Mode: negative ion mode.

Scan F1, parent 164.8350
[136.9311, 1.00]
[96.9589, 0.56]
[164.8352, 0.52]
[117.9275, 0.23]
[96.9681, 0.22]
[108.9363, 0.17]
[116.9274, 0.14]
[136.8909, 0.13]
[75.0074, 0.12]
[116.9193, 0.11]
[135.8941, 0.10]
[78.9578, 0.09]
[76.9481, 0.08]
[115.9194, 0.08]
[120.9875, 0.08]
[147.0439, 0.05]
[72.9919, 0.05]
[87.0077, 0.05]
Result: Likely inorganic or metal-containing ion. The spectrum may be mixed. tR 238 s. Collision energy 40.

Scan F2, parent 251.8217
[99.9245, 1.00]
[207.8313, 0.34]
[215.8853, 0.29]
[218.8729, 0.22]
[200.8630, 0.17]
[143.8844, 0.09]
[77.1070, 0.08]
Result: Likely inorganic or metal-containing ion. The spectrum may be mixed. tR 238 s. Collision energy 40.

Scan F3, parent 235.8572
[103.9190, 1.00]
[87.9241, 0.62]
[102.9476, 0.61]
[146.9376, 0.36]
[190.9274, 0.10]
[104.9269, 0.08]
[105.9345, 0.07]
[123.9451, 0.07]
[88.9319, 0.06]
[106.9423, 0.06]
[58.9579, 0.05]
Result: Likely inorganic or metal-containing ion. The spectrum may be mixed. tR 238 s. Collision energy 40.

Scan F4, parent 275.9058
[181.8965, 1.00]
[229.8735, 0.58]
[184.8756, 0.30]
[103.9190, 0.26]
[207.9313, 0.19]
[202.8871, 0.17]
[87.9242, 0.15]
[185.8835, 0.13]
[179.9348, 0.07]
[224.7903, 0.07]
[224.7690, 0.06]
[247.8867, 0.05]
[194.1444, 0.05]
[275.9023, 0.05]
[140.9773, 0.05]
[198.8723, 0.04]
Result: Likely inorganic or metal-containing ion. The spectrum may be mixed. tR 238 s. Collision energy 40.

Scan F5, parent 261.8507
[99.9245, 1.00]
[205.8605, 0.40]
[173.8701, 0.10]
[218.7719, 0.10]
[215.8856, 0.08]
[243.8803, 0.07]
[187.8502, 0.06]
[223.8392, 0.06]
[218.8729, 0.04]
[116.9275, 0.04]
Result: Likely inorganic or metal-containing ion. tR 238 s. Collision energy 40.

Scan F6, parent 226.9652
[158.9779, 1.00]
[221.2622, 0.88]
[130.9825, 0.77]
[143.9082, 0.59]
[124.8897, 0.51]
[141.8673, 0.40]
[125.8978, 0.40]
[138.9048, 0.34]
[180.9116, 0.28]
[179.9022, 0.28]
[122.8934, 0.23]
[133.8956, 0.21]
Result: Likely inorganic or metal-containing ion. The spectrum may be mixed. tR 239 s. Collision energy 40.

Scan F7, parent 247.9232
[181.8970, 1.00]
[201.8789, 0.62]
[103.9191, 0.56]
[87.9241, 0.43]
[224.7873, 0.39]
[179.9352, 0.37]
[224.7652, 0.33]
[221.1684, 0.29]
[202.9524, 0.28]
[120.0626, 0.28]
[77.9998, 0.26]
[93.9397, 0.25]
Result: Likely inorganic or metal-containing ion. The spectrum may be mixed. tR 239 s. Collision energy 40.

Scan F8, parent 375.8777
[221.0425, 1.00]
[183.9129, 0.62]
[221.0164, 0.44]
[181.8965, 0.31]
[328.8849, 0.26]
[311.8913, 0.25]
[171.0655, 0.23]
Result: Likely inorganic or metal-containing ion. A better scan would help confirm this. tR 239 s. Collision energy 40.

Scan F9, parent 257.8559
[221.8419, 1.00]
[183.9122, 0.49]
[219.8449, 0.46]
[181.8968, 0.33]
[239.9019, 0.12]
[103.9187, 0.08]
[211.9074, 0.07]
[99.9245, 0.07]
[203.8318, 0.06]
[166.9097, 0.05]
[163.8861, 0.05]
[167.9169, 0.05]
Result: Likely inorganic or metal-containing ion. The spectrum may be mixed. tR 239 s. Collision energy 40.

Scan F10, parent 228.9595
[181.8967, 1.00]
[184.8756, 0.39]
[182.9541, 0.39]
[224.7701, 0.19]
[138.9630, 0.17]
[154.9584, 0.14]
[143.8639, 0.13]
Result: Likely inorganic or metal-containing ion. The spectrum may be mixed. tR 239 s. Collision energy 40.

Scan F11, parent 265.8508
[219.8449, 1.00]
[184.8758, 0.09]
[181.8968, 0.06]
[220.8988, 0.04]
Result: Likely inorganic or metal-containing ion. tR 239 s. Collision energy 40.

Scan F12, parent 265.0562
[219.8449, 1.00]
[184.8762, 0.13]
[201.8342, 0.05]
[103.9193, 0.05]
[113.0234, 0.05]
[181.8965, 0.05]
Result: Likely inorganic or metal-containing ion. tR 239 s. Collision energy 40.

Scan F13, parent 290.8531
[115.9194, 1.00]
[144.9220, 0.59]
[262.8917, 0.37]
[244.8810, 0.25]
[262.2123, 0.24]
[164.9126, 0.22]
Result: Likely inorganic or metal-containing ion. tR 240 s. Collision energy 40.

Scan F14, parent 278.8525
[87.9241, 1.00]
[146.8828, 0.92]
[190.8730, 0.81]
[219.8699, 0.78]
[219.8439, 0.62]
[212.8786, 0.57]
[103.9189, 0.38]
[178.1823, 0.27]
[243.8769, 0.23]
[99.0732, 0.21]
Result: Likely inorganic or metal-containing ion. tR 240 s. Collision energy 40.

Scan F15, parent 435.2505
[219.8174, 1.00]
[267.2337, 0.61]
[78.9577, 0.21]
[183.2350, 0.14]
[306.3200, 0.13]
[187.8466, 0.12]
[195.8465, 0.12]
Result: Tentative composition C21H40O7P-. A better scan would help confirm this. Some main peaks are unassigned, so the spectrum may be mixed. tR 240 s. Collision energy 40.

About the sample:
Organism or sample type: Edwardsiella tarda
Mass spectrometer: Agilent 6470A
This injection: time: 5 h; strain: ATCC 15947; treatment: exogenous L-arginine; medium: M9 minimal medium; material: Bacterial cells; chromatography: Normal phase; Agilent ZORBAX Eclipse Plus C18 (100 x 2.1 mm, 3.5 µm)
Project: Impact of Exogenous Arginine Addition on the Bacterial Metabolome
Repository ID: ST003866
